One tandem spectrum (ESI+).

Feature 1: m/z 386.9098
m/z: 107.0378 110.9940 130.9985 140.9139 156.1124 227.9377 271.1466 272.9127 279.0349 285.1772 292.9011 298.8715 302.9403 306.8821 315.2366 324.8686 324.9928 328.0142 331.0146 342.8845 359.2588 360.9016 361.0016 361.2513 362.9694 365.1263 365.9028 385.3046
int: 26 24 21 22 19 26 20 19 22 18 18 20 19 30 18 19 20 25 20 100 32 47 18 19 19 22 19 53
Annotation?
Formula: undetermined. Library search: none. RT = 106 s

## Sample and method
Organism: Bacillus axarquiensis
Acquired on: micrOTOF-Q II
Method: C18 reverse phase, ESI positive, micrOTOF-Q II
Material: bacterial culture extract
Insecticidal activity class: C
Medium: A1 liquid medium
Extract: ethyl acetate
Data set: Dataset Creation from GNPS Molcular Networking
